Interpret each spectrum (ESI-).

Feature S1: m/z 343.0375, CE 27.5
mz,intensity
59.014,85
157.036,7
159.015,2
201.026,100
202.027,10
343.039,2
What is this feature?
Small ions: 59.014 C2H3O2-. Tentative formulas, best first: C14H10F3N2O3S- 0.33. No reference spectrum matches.

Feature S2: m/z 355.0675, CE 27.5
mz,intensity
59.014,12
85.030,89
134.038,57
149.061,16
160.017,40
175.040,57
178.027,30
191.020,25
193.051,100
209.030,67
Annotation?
[M-H]- of C15H16O10; probably Coumaroyl + C6H9O8, O=C(C=Cc1ccc(O)cc1)OC(C(=O)O)C(O)C(O)C(O)C(=O)O or a near isomer. Confidence 0.74.
Peak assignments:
  m/z 59.014 C2H3O2-
  m/z 85.030 C4H5O2-
  m/z 134.038 C8H6O2-•
  m/z 149.061 C9H9O2-
  m/z 175.040 C10H7O3-
  m/z 178.027 C9H6O4-•
  m/z 191.020 C6H7O7-
  m/z 193.051 C10H9O4-
  m/z 209.030 C6H9O8-
Ranked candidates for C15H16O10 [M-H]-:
  Coumaroyl + C6H9O8, O=C(C=Cc1ccc(O)cc1)OC(C(=O)O)C(O)C(O)C(O)C(=O)O (0.13)
  other (0.87)

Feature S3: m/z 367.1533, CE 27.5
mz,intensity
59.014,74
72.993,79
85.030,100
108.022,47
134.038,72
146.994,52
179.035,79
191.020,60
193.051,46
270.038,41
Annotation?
Tentative formulas, best first: C15H28O8P- 0.78. Assuming C15H28O8P-: fragments: 193.051 C10H9O4-, 179.035 C9H7O4-, 85.030 C4H5O2-, 72.993 C2HO3-, 59.014 C2H3O2-. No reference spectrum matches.

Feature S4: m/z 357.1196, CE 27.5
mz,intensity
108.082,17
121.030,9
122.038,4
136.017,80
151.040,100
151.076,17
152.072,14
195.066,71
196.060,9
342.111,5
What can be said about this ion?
C16H21O9-; most likely C16H22O9 as [M-H]-. No structure assigned. Confidence 0.82.
Peak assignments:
  m/z 121.030 C7H5O2-
  m/z 136.017 C7H4O3-•
  m/z 151.040 C8H7O3-
  m/z 151.076 C9H11O2-
  m/z 195.066 C10H11O4-

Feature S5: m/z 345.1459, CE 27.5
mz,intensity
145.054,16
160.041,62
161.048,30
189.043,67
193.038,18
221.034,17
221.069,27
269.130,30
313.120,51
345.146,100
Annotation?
Precursor loses CH4O to 313.120. Tentative formulas, best first: C18H21N2O5- 0.82. Top candidate: [M-H]- of C18H22N2O5. Assuming C18H21N2O5-: fragment formulas: 313.120 C17H17N2O4-, 269.130 C16H17N2O2-, 160.041 C9H6NO2-. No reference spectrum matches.

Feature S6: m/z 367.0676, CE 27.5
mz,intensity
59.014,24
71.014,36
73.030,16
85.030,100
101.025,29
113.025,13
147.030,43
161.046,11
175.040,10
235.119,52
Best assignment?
Small ions: 161.046 C6H9O5-, 147.030 C5H7O5-, 113.025 C5H5O3-, 101.025 C4H5O3-, 85.030 C4H5O2-, 73.030 C3H5O2-, 71.014 C3H3O2-, 59.014 C2H3O2-. No formula scored well. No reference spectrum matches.

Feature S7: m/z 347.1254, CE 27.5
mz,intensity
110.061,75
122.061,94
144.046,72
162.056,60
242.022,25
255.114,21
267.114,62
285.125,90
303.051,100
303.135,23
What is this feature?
Tentative composition C17H19N2O6-. Confidence 0.81.
Peak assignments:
  m/z 110.061 C6H8NO-
  m/z 122.061 C7H8NO-
  m/z 144.046 C9H6NO-
  m/z 162.056 C9H8NO2-
  m/z 255.114 C15H15N2O2- (loss of C2H4O4)
  m/z 267.114 C16H15N2O2- (loss of CH4O4)
  m/z 285.125 C16H17N2O3- (loss of CH2O3)

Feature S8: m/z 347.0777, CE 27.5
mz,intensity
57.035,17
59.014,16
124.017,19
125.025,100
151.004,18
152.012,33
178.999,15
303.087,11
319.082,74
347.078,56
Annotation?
[M-H]- of C17H16O8; a weak lead is Dihydrosyringetin, COc1cc(C2Oc3cc(O)cc(O)c3C(=O)C2O)cc(OC)c1O or something close to it. Confidence 0.51.
Peak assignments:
  m/z 57.035 C3H5O-
  m/z 59.014 C2H3O2-
  m/z 124.017 C6H4O3-•
  m/z 125.025 C6H5O3-
  m/z 152.012 C7H4O4-•
  m/z 303.087 C16H15O6- (loss of CO2)
  m/z 319.082 C16H15O7- (loss of CO)
  m/z 347.078 C17H15O8- (precursor)
Ranked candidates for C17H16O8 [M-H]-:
  Dihydrosyringetin, COc1cc(C2Oc3cc(O)cc(O)c3C(=O)C2O)cc(OC)c1O (0.35)
  other (0.65)

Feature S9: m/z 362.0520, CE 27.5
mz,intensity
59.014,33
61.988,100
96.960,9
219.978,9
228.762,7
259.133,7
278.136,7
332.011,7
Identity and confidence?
Small ions: 59.014 C2H3O2-. Tentative formulas, best first: C16H12NO9- 0.89. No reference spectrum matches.

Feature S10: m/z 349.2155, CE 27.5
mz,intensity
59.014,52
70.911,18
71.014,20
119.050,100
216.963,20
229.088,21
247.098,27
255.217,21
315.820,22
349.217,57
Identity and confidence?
Tentative formulas, best first: C17H34O5P- 0.52. Top candidate: [M-H]- of C17H35O5P. Assuming C17H34O5P-: fragment formulas: 119.050 C8H7O-, 71.014 C3H3O2-, 59.014 C2H3O2-. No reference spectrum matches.

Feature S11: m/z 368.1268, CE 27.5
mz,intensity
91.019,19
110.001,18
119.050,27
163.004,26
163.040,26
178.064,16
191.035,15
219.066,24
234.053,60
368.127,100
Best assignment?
Tentative formulas, best first: C17H23NO6P- 0.24. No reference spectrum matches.

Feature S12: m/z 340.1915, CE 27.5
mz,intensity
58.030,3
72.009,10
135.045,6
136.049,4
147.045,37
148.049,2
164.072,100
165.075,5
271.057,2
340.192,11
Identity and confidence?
Tentative formulas, best first: C21H26NO3- 0.77. Top candidate: [M-H]- of C21H27NO3. Assuming C21H26NO3-: main product ions: 164.072 C9H10NO2-, 147.045 C9H7O2-, 135.045 C8H7O2-, 72.009 C2H2NO2-. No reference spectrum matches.

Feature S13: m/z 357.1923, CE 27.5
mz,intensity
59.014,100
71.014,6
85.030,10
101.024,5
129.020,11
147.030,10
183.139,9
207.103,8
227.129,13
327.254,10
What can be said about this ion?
C18H29O7-; most likely C18H30O7 as [M-H]-. No structure assigned. Confidence 0.88.
Peak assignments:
  m/z 59.014 C2H3O2-
  m/z 71.014 C3H3O2-
  m/z 85.030 C4H5O2-
  m/z 101.024 C4H5O3-
  m/z 129.020 C5H5O4-
  m/z 147.030 C5H7O5-
  m/z 183.139 C11H19O2-
  m/z 207.103 C12H15O3-
  m/z 227.129 C12H19O4-

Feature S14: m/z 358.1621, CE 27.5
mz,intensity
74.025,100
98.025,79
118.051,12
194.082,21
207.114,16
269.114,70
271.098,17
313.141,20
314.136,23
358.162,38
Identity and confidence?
C15H24N3O7-; most likely C15H25N3O7 as [M-H]-. No structure assigned. Confidence 0.72.
Peak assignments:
  m/z 74.025 C2H4NO2-
  m/z 98.025 C4H4NO2-
  m/z 118.051 C4H8NO3-
  m/z 194.082 C10H12NO3-
  m/z 207.114 C11H15N2O2-
  m/z 269.114 C12H17N2O5- (loss of C3H7NO2)
  m/z 313.141 C14H21N2O6- (loss of CH3NO)
  m/z 314.136 C13H20N3O6- (loss of C2H4O)
  m/z 358.162 C15H24N3O7- (precursor)

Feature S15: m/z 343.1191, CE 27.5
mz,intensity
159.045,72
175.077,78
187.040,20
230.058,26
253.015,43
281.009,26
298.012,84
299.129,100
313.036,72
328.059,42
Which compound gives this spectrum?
The ion is C19H19O6-.

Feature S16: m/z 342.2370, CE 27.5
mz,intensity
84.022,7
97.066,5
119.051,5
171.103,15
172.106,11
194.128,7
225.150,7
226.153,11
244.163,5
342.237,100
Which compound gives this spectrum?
Small ions: 97.066 C6H9O-. No formula scored well. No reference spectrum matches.

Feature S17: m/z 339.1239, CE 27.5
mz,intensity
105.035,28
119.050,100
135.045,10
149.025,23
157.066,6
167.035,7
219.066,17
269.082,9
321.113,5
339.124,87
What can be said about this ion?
[M-H]- of C20H20O5; a weak lead is C=C(C)C(O)Cc1c(O)ccc(C(=O)C=Cc2ccc(O)cc2)c1O or something close to it. Confidence 0.50.
Peak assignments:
  m/z 105.035 C7H5O-
  m/z 119.050 C8H7O-
  m/z 135.045 C8H7O2-
  m/z 149.025 C8H5O3-
  m/z 157.066 C11H9O-
  m/z 167.035 C8H7O4-
  m/z 219.066 C12H11O4-
  m/z 269.082 C16H13O4- (loss of C4H6O)
  m/z 321.113 C20H17O4- (loss of H2O)
  m/z 339.124 C20H19O5- (precursor)
Ranked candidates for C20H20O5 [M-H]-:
  C=C(C)C(O)Cc1c(O)ccc(C(=O)C=Cc2ccc(O)cc2)c1O (0.28)
  other (0.72)

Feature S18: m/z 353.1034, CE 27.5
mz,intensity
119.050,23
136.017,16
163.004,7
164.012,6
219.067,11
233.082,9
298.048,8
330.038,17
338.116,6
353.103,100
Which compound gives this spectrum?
[M-H]- of C20H18O6; a weak lead is 8-Prenylkaempferol, CC(C)=CCc1c(O)cc(O)c2c(=O)c(O)c(-c3ccc(O)cc3)oc12 or something close to it. Likely class: Flavonoids. Confidence 0.51.
Peak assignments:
  m/z 119.050 C8H7O-
  m/z 136.017 C7H4O3-•
  m/z 219.067 C12H11O4-
  m/z 233.082 C13H13O4-
  m/z 298.048 C16H10O6-•
  m/z 353.103 C20H17O6- (precursor)
Ranked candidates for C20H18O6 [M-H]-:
  8-Prenylkaempferol, CC(C)=CCc1c(O)cc(O)c2c(=O)c(O)c(-c3ccc(O)cc3)oc12 (0.12)
  other (0.88)

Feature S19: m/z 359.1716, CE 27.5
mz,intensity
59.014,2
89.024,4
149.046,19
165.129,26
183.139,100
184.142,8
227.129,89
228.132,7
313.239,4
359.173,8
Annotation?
C17H27O8-; most likely C17H28O8 as [M-H]-. No structure assigned. Confidence 0.89.
Peak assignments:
  m/z 89.024 C3H5O3-
  m/z 149.046 C5H9O5-
  m/z 165.129 C11H17O-
  m/z 183.139 C11H19O2-
  m/z 227.129 C12H19O4-
  m/z 359.173 C17H27O8- (precursor)

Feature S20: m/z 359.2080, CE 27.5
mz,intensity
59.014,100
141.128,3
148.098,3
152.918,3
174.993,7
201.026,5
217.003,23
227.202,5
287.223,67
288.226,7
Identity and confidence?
Tentative composition C18H31O7-. Confidence 0.74.
Peak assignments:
  m/z 59.014 C2H3O2-
  m/z 227.202 C14H27O2-
  m/z 287.223 C16H31O4- (loss of C2O3)

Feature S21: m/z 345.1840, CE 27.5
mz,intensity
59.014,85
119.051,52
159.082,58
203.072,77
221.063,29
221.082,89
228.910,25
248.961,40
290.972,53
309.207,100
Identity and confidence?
Precursor loses HCl to 309.207. Small ions: 159.082 C11H11O-, 59.014 C2H3O2-. No formula scored well. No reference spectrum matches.

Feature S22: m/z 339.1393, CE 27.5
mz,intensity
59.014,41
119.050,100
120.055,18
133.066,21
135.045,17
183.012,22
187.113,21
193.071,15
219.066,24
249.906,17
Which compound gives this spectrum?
Small ions: 59.014 C2H3O2-. Tentative formulas, best first: C16H23N2O4S- 0.29. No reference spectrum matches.

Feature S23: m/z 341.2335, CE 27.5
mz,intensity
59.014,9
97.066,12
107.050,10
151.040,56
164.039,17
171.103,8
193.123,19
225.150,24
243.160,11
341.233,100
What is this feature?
Tentative composition C19H33O5-. Confidence 0.83.
Peak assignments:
  m/z 59.014 C2H3O2-
  m/z 97.066 C6H9O-
  m/z 107.050 C7H7O-
  m/z 151.040 C8H7O3-
  m/z 171.103 C9H15O3-
  m/z 193.123 C12H17O2-
  m/z 225.150 C13H21O3-
  m/z 243.160 C13H23O4- (loss of C6H10O)
  m/z 341.233 C19H33O5- (precursor)

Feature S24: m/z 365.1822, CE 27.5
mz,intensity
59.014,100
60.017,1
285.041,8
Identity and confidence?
Tentative composition C16H29O9-. Confidence 0.58.
Peak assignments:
  m/z 59.014 C2H3O2-

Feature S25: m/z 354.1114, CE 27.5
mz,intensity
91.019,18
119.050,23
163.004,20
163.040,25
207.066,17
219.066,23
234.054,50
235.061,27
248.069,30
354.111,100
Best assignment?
Tentative formulas, best first: C16H21NO6P- 0.30. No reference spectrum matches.

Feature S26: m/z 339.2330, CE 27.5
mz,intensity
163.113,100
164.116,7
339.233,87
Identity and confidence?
[M-H]- of C23H32O2, probably 2,2`-Methylenebis(6-tert-butyl-p-cresol), Cc1cc(Cc2cc(C)cc(C(C)(C)C)c2O)c(O)c(C(C)(C)C)c1. Likely class: Benzene and substituted derivatives. Confidence 0.88.
Peak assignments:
  m/z 163.113 C11H15O- from *c1cc(C)cc(C(C)(C)C)c1O
  m/z 339.233 C23H31O2- (precursor)
Ranked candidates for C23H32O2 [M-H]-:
  2,2`-Methylenebis(6-tert-butyl-p-cresol), Cc1cc(Cc2cc(C)cc(C(C)(C)C)c2O)c(O)c(C(C)(C)C)c1 (0.88)
  other (0.12)

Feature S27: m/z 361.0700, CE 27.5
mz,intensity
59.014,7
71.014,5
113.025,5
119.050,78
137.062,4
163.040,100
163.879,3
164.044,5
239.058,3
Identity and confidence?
[M+Cl]- of C15H18O8; a weak lead is O=C(O)C=Cc1ccccc1OC1OC(CO)C(O)C(O)C1O or something close to it. Confidence 0.68.
Peak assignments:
  m/z 59.014 C2H3O2-
  m/z 71.014 C3H3O2-
  m/z 113.025 C5H5O3-
  m/z 119.050 C8H7O-
  m/z 163.040 C9H7O3-
Ranked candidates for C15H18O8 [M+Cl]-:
  O=C(O)C=Cc1ccccc1OC1OC(CO)C(O)C(O)C1O (0.68)
  O=C(O)C=Cc1ccc(OC2OC(CO)C(O)C(O)C2O)cc1 (0.08)
  O=C(C=Cc1ccccc1O)OC1OC(CO)C(O)C(O)C1O (0.06)
  Coumaroyl Hexoside, O=C(C=Cc1ccc(O)cc1)OC1OC(CO)C(O)C(O)C1O (0.03)
  other (0.15)

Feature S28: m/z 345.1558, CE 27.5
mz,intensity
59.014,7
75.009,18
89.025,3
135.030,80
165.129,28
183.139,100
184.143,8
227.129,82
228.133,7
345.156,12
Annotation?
C16H25O8-; most likely C16H26O8 as [M-H]-. No structure assigned. Confidence 0.86.
Peak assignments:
  m/z 59.014 C2H3O2-
  m/z 75.009 C2H3O3-
  m/z 135.030 C4H7O5-
  m/z 165.129 C11H17O-
  m/z 183.139 C11H19O2-
  m/z 227.129 C12H19O4-
  m/z 345.156 C16H25O8- (precursor)

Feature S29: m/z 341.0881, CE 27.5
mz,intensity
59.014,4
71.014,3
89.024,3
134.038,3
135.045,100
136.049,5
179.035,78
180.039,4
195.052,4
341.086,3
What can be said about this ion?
[M-H]- of C15H18O9; probably Caffeic acid 3-glucoside, O=C(O)C=Cc1ccc(O)c(OC2OC(CO)C(O)C(O)C2O)c1 or a near isomer. Likely class: Organooxygen compounds. Confidence 0.87.
Peak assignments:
  m/z 59.014 C2H3O2-
  m/z 135.045 C8H7O2-
  m/z 179.035 C9H7O4-
  m/z 195.052 C6H11O7-
  m/z 341.086 C15H17O9- (precursor)
Ranked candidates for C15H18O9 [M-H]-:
  Glucocaffeic acid, O=C(O)C=Cc1ccc(OC2OC(CO)C(O)C(O)C2O)c(O)c1 (0.10)
  Caffeic acid hexoside, O=C(C=Cc1ccc(O)c(O)c1)OC1OC(CO)C(O)C(O)C1O (0.10)
  Caffeic acid 3-glucoside, O=C(O)C=Cc1ccc(O)c(OC2OC(CO)C(O)C(O)C2O)c1 (0.06)
  other (0.74)

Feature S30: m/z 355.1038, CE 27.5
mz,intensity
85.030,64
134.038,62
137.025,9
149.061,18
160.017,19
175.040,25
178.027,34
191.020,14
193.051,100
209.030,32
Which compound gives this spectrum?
[M-H]- of C16H20O9; probably Feruloyl Hexoside, COc1cc(C=CC(=O)OC2OC(CO)C(O)C(O)C2O)ccc1O or a near isomer. Confidence 0.89.
Peak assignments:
  m/z 85.030 C4H5O2-
  m/z 134.038 C8H6O2-•
  m/z 137.025 C7H5O3-
  m/z 149.061 C9H9O2-
  m/z 175.040 C10H7O3-
  m/z 178.027 C9H6O4-•
  m/z 191.020 C6H7O7-
  m/z 193.051 C10H9O4-
  m/z 209.030 C6H9O8-
Ranked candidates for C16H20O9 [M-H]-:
  Feruloyl Hexoside, COc1cc(C=CC(=O)OC2OC(CO)C(O)C(O)C2O)ccc1O (0.39)
  other (0.61)

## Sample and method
Source given for the study: Rhynchosia volubilis
Instrument: Q Exactive
Title: Reference metabolome of Rhynchosia volubilis, several tissues, redundant spectra removed
